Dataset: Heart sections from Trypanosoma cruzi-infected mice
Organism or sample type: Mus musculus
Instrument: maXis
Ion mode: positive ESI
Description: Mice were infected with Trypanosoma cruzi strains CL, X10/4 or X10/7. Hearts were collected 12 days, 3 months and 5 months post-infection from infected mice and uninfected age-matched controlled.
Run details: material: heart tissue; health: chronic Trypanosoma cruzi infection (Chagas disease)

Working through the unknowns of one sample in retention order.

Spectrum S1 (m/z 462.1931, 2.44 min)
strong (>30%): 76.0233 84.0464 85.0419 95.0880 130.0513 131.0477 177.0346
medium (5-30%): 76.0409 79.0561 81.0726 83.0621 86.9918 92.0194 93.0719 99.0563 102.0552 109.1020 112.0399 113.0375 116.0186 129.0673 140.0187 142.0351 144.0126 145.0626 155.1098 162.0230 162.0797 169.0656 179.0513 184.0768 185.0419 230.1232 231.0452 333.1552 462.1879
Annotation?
C19H32N3O8S+; most likely C19H31N3O8S as [M+H]+. No structure assigned. Likely class: Carboxylic acids and derivatives.
Annotated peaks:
m/z 230.1232 C11H20NO2S+
m/z 162.0230 C5H8NO3S+
m/z 155.1098 C9H15O2+
m/z 145.0626 C5H9N2O3+
m/z 144.0126 C5H6NO2S+
m/z 131.0477 C4H7N2O3+
m/z 130.0513 C5H8NO3+
m/z 129.0673 C5H9N2O2+
m/z 116.0186 C4H6NOS+
m/z 113.0375 C4H5N2O2+
m/z 112.0399 C5H6NO2+
m/z 109.1020 C8H13+
m/z 102.0552 C4H8NO2+
m/z 99.0563 C4H7N2O+
m/z 95.0880 C7H11+
m/z 93.0719 C7H9+
m/z 86.9918 C3H3OS+
m/z 85.0419 C3H5N2O+
m/z 84.0464 C4H6NO+
m/z 83.0621 C4H7N2+
m/z 79.0561 C6H7+
m/z 76.0409 C2H6NO2+
m/z 76.0233 C2H6NS+
Candidates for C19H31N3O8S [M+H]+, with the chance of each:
CCCCCC1OC(=O)CC1SCC(NC(=O)CCC(N)C(=O)O)C(=O)NCC(=O)O (in silico) 0.08
CCCCC=CC(CC(=O)O)SCC(NC(=O)CCC(N)C(=O)O)C(=O)NCC(=O)O (in silico) 0.03
something else 0.89

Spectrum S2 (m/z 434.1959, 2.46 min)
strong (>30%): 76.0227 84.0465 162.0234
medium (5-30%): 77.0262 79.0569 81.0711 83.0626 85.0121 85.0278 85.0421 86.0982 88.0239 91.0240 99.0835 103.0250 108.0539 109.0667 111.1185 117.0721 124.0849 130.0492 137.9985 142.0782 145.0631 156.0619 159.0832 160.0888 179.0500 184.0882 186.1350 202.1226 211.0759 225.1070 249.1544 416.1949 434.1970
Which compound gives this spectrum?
C18H32N3O7S+; most likely C18H31N3O7S as [M+H]+. No structure assigned. Likely class: Carboxylic acids and derivatives. This scan alone may not settle the call.
Annotated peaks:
m/z 434.1970 precursor
m/z 249.1544 C12H25O3S+
m/z 186.1350 C10H20NS+
m/z 184.0882 C11H10N3+
m/z 162.0234 C5H8NO3S+
m/z 159.0832 C11H11O+
m/z 145.0631 C5H9N2O3+
m/z 117.0721 C9H9+
m/z 111.1185 C8H15+
m/z 109.0667 C7H9O+
m/z 91.0240 C3H7OS+
m/z 88.0239 C3H6NS+
m/z 86.0982 C5H12N+
m/z 85.0421 C3H5N2O+
m/z 85.0121 C4H5S+
m/z 84.0465 C4H6NO+
m/z 83.0626 C4H7N2+
m/z 81.0711 C6H9+
m/z 79.0569 C6H7+
m/z 76.0227 C2H6NS+
Candidates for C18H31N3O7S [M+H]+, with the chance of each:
CCCCCC(=O)CCSCC(NC(=O)CCC(N)C(=O)O)C(=O)NCC(=O)O (in silico) 0.13
CCCCCC(CC=O)SCC(NC(=O)CCC(N)C(=O)O)C(=O)NCC(=O)O 0.10
something else 0.77

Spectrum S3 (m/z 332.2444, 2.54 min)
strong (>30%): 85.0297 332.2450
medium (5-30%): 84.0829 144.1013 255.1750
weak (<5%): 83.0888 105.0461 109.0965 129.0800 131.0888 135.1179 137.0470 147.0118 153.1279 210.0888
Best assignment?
Ion formula C17H34NO5+; adduct and structure open. Likely class: Fatty Acyls. This scan alone may not settle the call.
Annotated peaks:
m/z 332.2450 precursor
m/z 85.0297 C4H5O2+
m/z 84.0829 C5H10N+
